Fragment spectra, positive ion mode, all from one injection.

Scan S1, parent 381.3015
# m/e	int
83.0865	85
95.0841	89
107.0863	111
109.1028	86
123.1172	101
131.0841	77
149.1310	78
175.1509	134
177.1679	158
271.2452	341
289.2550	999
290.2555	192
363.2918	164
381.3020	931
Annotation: Ion formula C23H41O4+; adduct and structure open. This scan alone may not settle the call. Retention 9.6 min.
Peaks:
83.0865 C6H11+
95.0841 C7H11+
107.0863 C8H11+
109.1028 C8H13+
123.1172 C9H15+
175.1509 C13H19+
271.2452 C20H31+
289.2550 C20H33O+ loss of C3H8O3
363.2918 C23H39O3+ loss of H2O
381.3020 C23H41O4+ precursor

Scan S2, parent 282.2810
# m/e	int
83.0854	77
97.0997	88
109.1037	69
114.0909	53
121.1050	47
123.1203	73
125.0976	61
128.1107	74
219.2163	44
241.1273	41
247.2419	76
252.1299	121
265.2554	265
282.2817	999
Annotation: Ion formula C18H36NO+; adduct and structure open. Retention 9.7 min.

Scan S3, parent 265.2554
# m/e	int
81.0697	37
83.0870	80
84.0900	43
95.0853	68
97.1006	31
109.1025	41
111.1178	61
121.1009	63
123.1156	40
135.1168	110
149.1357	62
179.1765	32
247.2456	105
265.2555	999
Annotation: Ion formula C18H33O+; adduct and structure open. This scan alone may not settle the call. Retention 9.7 min.
Peaks:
81.0697 C6H9+
83.0870 C6H11+
95.0853 C7H11+
97.1006 C7H13+
109.1025 C8H13+
111.1178 C8H15+
121.1009 C9H13+
123.1156 C9H15+
135.1168 C10H15+
247.2456 C18H31+ loss of H2O
265.2555 C18H33O+ precursor

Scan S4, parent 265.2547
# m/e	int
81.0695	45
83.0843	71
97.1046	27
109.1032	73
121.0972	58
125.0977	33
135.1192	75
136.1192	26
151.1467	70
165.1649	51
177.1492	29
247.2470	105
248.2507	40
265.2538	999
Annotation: Ion formula C18H33O+; adduct and structure open. Retention 9.7 min.

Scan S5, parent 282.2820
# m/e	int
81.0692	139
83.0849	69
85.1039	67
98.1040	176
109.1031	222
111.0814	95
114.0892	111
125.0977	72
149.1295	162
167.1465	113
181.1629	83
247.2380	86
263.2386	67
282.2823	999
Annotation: Ion formula probably C18H36NO+. Retention 9.7 min.

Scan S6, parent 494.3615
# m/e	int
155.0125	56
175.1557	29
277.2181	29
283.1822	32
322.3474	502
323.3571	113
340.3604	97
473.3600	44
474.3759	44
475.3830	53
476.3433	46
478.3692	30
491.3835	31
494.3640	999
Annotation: Likely the lipid LPE O-20:1 (C25H52NO6P, [M+H]+). Retention 9.7 min.
Peaks:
322.3474 C22H44N+
340.3604 C22H46NO+
494.3640 C25H53NO6P+ precursor

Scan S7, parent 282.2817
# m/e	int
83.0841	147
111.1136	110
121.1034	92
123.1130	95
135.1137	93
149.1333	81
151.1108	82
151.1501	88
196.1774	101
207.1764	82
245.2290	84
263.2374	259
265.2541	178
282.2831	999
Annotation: Ion formula probably C18H36NO+. Retention 9.8 min.

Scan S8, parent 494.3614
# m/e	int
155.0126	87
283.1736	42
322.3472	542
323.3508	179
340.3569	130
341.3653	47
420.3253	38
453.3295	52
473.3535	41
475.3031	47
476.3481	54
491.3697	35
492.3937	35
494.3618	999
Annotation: Likely the lipid LPE O-20:1 (C25H52NO6P, [M+H]+). Retention 9.8 min.
Peaks:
322.3472 C22H44N+
340.3569 C22H46NO+
420.3253 C22H47NO4P+ loss of C3H6O2
476.3481 C25H51NO5P+ loss of H2O
494.3618 C25H53NO6P+ precursor

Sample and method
Organism: Mus musculus
Acquired on: maXis
Preparation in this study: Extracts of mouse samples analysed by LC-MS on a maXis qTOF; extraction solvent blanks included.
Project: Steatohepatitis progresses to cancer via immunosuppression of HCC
